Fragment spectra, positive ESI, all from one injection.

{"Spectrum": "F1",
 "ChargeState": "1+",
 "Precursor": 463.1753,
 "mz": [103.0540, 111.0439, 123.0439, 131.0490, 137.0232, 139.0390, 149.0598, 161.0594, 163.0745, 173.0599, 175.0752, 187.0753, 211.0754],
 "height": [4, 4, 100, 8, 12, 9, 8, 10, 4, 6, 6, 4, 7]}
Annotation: Tentative composition C27H27O7+. Observed at 5.9 min.
Fragment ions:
  m/z 103.0540 C8H7+
  m/z 111.0439 C6H7O2+
  m/z 123.0439 C7H7O2+
  m/z 131.0490 C9H7O+
  m/z 137.0232 C7H5O3+
  m/z 139.0390 C7H7O3+
  m/z 149.0598 C9H9O2+
  m/z 161.0594 C10H9O2+
  m/z 173.0599 C11H9O2+
  m/z 175.0752 C11H11O2+
  m/z 187.0753 C12H11O2+
  m/z 211.0754 C14H11O2+

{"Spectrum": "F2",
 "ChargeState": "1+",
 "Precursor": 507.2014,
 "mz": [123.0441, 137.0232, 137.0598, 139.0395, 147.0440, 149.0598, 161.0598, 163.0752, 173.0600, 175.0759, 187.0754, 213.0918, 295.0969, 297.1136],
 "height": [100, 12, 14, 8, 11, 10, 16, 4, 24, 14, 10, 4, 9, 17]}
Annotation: Tentative composition C29H31O8+. Observed at 6.0 min.
Fragment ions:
  m/z 123.0441 C7H7O2+
  m/z 137.0232 C7H5O3+
  m/z 137.0598 C8H9O2+
  m/z 139.0395 C7H7O3+
  m/z 147.0440 C9H7O2+
  m/z 149.0598 C9H9O2+
  m/z 161.0598 C10H9O2+
  m/z 163.0752 C10H11O2+
  m/z 173.0600 C11H9O2+
  m/z 175.0759 C11H11O2+
  m/z 187.0754 C12H11O2+
  m/z 295.0969 C18H15O4+

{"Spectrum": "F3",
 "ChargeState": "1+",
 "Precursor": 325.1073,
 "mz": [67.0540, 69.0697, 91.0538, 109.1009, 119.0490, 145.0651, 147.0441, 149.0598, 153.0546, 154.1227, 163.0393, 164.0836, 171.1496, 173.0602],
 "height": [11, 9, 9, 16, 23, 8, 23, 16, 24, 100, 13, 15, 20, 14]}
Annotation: Ion C19H17O5+, likely [M+H]+ of C19H16O5; structure open. Observed at 6.0 min.
Fragment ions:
  m/z 67.0540 C5H7+
  m/z 69.0697 C5H9+
  m/z 91.0538 C7H7+
  m/z 119.0490 C8H7O+
  m/z 145.0651 C10H9O+
  m/z 147.0441 C9H7O2+
  m/z 149.0598 C9H9O2+
  m/z 153.0546 C8H9O3+
  m/z 163.0393 C9H7O3+
  m/z 164.0836 C10H12O2+•
  m/z 173.0602 C11H9O2+

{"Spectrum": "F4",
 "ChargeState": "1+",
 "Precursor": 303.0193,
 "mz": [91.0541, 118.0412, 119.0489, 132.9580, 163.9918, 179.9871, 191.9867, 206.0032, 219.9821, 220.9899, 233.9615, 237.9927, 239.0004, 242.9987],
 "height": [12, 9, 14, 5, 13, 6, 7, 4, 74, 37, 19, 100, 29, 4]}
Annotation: Probably not a sample metabolite as such: iron adduct ion, FeC13H13NO4+. Observed at 6.0 min.

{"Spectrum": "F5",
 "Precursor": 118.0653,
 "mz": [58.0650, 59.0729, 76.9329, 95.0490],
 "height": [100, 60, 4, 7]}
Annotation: Composition C8H8N+; not identified further. Observed at 6.0 min.

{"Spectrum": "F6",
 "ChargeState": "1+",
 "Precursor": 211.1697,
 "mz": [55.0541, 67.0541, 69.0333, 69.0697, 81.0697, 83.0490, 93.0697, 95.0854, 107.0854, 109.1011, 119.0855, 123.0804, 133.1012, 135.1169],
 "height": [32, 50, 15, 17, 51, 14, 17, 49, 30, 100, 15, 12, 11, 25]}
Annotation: Ion C13H23O2+, likely [M+H]+ of C13H22O2; structure open. Observed at 6.0 min.
Fragment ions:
  m/z 55.0541 C4H7+
  m/z 67.0541 C5H7+
  m/z 69.0333 C4H5O+
  m/z 69.0697 C5H9+
  m/z 81.0697 C6H9+
  m/z 83.0490 C5H7O+
  m/z 93.0697 C7H9+
  m/z 95.0854 C7H11+
  m/z 107.0854 C8H11+
  m/z 109.1011 C8H13+
  m/z 123.0804 C8H11O+ (loss of C5H12O)
  m/z 133.1012 C10H13+ (loss of C3H10O2)
  m/z 135.1169 C10H15+ (loss of C3H8O2)

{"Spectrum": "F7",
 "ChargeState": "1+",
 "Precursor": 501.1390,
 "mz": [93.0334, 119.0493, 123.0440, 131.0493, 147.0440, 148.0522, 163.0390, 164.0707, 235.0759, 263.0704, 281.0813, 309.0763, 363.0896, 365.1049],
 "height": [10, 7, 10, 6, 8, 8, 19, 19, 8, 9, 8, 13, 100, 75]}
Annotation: By mass alone: 123.0440 C7H7O2+, 93.0334 C6H5O+. Observed at 6.0 min.

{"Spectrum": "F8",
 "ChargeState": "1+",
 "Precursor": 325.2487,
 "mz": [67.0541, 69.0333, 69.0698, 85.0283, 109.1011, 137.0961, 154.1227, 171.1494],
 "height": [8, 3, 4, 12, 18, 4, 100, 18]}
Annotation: Ion C18H33N2O3+, likely [M+H]+ of C18H32N2O3; structure open. Observed at 6.1 min.
Fragment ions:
  m/z 67.0541 C5H7+
  m/z 85.0283 C4H5O2+
  m/z 109.1011 C8H13+
  m/z 137.0961 C9H13O+
  m/z 154.1227 C9H16NO+
  m/z 171.1494 C9H19N2O+

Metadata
Sample origin: Piper
MS platform: Orbitrap ID-X
Preparation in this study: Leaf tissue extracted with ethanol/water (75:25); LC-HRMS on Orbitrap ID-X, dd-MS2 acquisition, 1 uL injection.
Sample metadata: method: LC-HRMS Orbitrap ID-X, dd-MS2, 1 uL injection; material: leaf; extract: ethanol/water 75:25
Title: Piper Plants LC-HRMS Screening
Keywords: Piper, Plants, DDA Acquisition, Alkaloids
